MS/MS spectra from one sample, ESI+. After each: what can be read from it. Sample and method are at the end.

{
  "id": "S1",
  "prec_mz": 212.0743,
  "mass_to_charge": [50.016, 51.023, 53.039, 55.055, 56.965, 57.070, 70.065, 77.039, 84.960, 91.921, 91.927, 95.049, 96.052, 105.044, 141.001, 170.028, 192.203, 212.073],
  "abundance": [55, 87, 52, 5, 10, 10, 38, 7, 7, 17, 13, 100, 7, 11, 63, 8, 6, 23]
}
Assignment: Best ion formula, uncertain: C10H14NO2S+. (p = 0.54). RT 301 s.
Annotated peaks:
- 50.016 C4H2+•
- 51.023 C4H3+
- 53.039 C4H5+
- 55.055 C4H7+
- 57.070 C4H9+
- 70.065 C4H8N+
- 77.039 C6H5+
- 95.049 C6H7O+
- 141.001 C6H5O2S+ (C4H9N lost)
- 170.028 C7H8NO2S+ (C3H6 lost)
- 212.073 precursor
Ranked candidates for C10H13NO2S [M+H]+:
- 1-(benzenesulfonyl)pyrrolidine, O=S(=O)(c1ccccc1)N1CCCC1, p=0.44
- not listed, p=0.56

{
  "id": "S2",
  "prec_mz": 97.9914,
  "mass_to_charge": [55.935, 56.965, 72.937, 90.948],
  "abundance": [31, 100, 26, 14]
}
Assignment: Reads as inorganic or metal-containing ion. (p = 0.80). RT 302 s.

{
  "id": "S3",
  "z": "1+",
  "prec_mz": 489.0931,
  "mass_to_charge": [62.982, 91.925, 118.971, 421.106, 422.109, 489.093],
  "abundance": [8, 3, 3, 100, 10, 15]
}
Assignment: Unknown. RT 303 s.

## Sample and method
Source: Homo sapiens
MS platform: Q Exactive
Study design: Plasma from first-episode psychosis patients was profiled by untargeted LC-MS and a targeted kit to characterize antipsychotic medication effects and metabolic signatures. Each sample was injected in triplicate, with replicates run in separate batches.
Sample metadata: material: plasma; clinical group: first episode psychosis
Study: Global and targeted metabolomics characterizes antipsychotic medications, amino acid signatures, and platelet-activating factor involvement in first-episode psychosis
